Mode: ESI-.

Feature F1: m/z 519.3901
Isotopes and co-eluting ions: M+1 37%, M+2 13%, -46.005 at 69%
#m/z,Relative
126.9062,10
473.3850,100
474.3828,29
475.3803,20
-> Composition C28H55O8-; not identified further. This scan alone may not settle the call. Eluted at 570 s.
Annotated peaks: m/z 473.3850 C27H53O6- loss of CH2O2

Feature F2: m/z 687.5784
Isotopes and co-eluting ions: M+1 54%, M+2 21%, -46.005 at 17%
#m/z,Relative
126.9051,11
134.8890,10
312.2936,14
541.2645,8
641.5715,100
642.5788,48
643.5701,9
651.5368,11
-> Likely inorganic or metal-containing ion. Eluted at 570 s.

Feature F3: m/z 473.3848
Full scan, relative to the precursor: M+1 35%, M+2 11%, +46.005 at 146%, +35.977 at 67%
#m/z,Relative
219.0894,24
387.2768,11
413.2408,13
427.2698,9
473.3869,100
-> Best ion formula, uncertain: C27H53O6-. This ion alone may not settle the call. Eluted at 570 s.

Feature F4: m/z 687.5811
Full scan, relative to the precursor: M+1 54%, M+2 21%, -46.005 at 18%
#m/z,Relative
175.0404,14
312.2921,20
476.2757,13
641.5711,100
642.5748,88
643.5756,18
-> Best ion formula, uncertain: C40H79O8-. This scan alone may not settle the call. Eluted at 572 s.

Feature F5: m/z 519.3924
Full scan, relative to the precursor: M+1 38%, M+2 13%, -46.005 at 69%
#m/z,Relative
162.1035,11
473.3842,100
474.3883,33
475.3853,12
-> Composition C28H55O8-; not identified further. This scan alone may not settle the call. Eluted at 572 s.
Annotated peaks: m/z 473.3842 C27H53O6- loss of CH2O2

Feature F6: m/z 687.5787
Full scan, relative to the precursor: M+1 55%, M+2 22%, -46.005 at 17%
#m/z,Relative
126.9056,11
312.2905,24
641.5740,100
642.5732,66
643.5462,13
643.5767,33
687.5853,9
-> Best ion formula, uncertain: C40H79O8-. This scan alone may not settle the call. Much of the strong signal is not assigned to this ion. Eluted at 574 s.

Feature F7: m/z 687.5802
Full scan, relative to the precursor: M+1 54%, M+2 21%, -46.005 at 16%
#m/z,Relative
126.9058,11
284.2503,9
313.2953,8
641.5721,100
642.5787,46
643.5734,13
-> Likely inorganic or metal-containing ion. Eluted at 575 s.

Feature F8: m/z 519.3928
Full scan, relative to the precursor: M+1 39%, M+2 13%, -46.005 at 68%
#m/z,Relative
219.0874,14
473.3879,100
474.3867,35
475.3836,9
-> Composition C28H55O8-; not identified further. This scan alone may not settle the call. Eluted at 575 s.

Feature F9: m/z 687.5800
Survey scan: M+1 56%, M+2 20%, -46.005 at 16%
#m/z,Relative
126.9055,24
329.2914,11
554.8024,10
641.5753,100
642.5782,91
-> Best ion formula, uncertain: C40H79O8-. This scan alone may not settle the call. Eluted at 578 s.
Annotated peaks: m/z 641.5753 C39H77O6- loss of CH2O2

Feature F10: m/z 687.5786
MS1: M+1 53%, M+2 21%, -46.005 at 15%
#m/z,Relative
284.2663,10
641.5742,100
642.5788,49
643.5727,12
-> Likely inorganic or metal-containing ion. Eluted at 579 s.

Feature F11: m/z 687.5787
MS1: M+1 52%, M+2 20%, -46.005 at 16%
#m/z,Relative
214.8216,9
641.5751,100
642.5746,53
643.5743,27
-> Likely inorganic or metal-containing ion. Eluted at 581 s.

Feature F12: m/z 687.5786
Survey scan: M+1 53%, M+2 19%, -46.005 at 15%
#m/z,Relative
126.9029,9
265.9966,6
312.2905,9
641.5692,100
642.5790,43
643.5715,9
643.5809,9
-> Likely inorganic or metal-containing ion. Eluted at 583 s.

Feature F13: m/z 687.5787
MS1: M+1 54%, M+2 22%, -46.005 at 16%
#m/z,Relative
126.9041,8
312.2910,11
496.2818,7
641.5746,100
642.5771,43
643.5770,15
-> Likely inorganic or metal-containing ion. Eluted at 585 s.

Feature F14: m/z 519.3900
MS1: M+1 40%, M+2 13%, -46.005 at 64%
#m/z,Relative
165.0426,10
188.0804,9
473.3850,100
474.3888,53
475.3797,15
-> Composition C28H55O8-; not identified further. This scan alone may not settle the call. Eluted at 585 s.
Annotated peaks: m/z 473.3850 C27H53O6- loss of CH2O2

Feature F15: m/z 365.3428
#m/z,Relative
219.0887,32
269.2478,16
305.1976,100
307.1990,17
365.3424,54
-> Composition C24H45O2-; not identified further. Much of the strong signal is not assigned to this ion. The spectrum may be mixed. Eluted at 586 s.

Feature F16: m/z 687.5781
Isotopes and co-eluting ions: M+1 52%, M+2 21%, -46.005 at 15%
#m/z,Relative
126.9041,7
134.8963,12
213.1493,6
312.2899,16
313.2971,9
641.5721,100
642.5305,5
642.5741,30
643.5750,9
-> Likely inorganic or metal-containing ion. Eluted at 586 s.

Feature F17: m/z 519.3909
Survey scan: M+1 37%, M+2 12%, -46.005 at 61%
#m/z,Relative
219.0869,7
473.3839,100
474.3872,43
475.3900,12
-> Best ion formula, uncertain: C28H55O8-. Eluted at 587 s.
Annotated peaks: m/z 219.0869 C9H15O6-; m/z 473.3839 C27H53O6- loss of CH2O2

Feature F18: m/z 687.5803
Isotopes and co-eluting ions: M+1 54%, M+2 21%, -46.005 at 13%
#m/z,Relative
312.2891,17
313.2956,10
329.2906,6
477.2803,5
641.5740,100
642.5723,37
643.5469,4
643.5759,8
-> Likely inorganic or metal-containing ion. Eluted at 589 s.

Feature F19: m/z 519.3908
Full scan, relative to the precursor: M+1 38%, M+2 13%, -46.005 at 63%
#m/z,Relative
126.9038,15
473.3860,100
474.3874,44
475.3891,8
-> Best ion formula, uncertain: C28H55O8-. This scan alone may not settle the call. Eluted at 589 s.
Annotated peaks: m/z 473.3860 C27H53O6- loss of CH2O2

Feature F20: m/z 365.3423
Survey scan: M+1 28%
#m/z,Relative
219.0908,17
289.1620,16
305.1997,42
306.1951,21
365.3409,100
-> Best ion formula, uncertain: C24H45O2-. Eluted at 590 s.

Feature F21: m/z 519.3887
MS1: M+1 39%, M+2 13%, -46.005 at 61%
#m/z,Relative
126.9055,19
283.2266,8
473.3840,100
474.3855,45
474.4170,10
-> Best ion formula, uncertain: C28H55O8-. Eluted at 591 s.
Annotated peaks: m/z 473.3840 C27H53O6- loss of CH2O2

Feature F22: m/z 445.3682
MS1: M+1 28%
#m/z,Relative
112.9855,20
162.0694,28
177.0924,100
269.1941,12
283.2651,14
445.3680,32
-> Likely Tocopherylquinone, CC1=C(C)C(=O)C(CCC(C)(O)CCCC(C)CCCC(C)CCCC(C)C)=C(C)C1=O or a close isomer (C29H50O3, [M-H]-). Class: Prenol lipids. Eluted at 600 s.
Annotated peaks: m/z 162.0694 C10H10O2-•; m/z 177.0924 C11H13O2-; m/z 283.2651 C18H35O2-; m/z 445.3680 C29H49O3- (precursor)
Structure candidates for C29H50O3 [M-H]-, most likely first: 0.70 Tocopherylquinone, CC1=C(C)C(=O)C(CCC(C)(O)CCCC(C)CCCC(C)CCCC(C)C)=C(C)C1=O; 0.04 Cc1c(C)c2c(c(C)c1O)CCC(C)(CCCC(C)CCCC(C)CCCC(C)(C)O)O2; 0.26 not listed

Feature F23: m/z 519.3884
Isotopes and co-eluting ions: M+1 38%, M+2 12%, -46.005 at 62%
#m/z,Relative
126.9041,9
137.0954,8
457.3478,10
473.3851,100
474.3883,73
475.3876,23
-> Composition C28H55O8-; not identified further. This scan alone may not settle the call. Eluted at 600 s.
Annotated peaks: m/z 473.3851 C27H53O6- loss of CH2O2

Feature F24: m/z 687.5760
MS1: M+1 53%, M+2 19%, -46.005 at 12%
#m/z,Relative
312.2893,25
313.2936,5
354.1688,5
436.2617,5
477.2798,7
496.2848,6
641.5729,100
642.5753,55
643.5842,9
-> Likely inorganic or metal-containing ion. Eluted at 601 s.

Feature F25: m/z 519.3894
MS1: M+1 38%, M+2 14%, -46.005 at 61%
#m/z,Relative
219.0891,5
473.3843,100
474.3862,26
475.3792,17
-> Composition C28H55O8-; not identified further. This scan alone may not settle the call. Eluted at 601 s.
Annotated peaks: m/z 473.3843 C27H53O6- loss of CH2O2

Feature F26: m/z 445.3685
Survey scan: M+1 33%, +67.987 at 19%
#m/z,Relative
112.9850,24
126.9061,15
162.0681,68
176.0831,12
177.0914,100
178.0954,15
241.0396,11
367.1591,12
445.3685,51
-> Tentatively Tocopherylquinone, CC1=C(C)C(=O)C(CCC(C)(O)CCCC(C)CCCC(C)CCCC(C)C)=C(C)C1=O or a related isomer (C29H50O3, [M-H]-). This scan alone may not settle the call. Eluted at 602 s.
Annotated peaks: m/z 162.0681 C10H10O2-•; m/z 177.0914 C11H13O2-; m/z 445.3685 C29H49O3- (precursor)
Structure candidates for C29H50O3 [M-H]-, most likely first: 0.51 Tocopherylquinone, CC1=C(C)C(=O)C(CCC(C)(O)CCCC(C)CCCC(C)CCCC(C)C)=C(C)C1=O; 0.11 CCCCCCCCCCCCCCCCC(C)(O)CCC1=C(C)C(=O)C(C)=C(C)C1=O; 0.04 CC1=C(C)C2(O)OC(C)(CCCC(C)CCCC(C)CCCC(C)C)CCC2=C(C)C1=O; 0.04 Cc1c(C)c2c(c(C)c1O)CCC(C)(CCCC(C)CCCC(C)CCCC(C)(C)O)O2; 0.30 not listed

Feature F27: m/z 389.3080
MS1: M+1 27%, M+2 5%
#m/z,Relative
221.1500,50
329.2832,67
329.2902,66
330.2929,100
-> Composition C25H41O3-; not identified further. This scan alone may not settle the call. Eluted at 602 s.

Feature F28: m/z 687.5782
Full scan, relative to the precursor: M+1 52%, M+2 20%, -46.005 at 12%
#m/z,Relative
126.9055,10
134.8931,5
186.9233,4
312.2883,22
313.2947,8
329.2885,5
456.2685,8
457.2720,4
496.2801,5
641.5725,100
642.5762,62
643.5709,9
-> Likely inorganic or metal-containing ion. Eluted at 603 s.

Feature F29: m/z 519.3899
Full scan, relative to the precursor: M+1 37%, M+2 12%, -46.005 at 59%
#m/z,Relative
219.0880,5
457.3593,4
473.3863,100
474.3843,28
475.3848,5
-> Composition C28H55O8-; not identified further. This scan alone may not settle the call. Eluted at 603 s.
Annotated peaks: m/z 219.0880 C9H15O6-; m/z 473.3863 C27H53O6- loss of CH2O2

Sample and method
Organism or sample type: Asparagopsis taxiformis
MS platform: Bruker timsTOF
Preparation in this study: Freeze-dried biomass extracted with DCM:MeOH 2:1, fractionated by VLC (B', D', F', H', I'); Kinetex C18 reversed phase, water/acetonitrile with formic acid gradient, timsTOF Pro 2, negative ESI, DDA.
Run details: material: gametophyte thalli; sampling year: 2022; time: Spring; sample source: sample
Project: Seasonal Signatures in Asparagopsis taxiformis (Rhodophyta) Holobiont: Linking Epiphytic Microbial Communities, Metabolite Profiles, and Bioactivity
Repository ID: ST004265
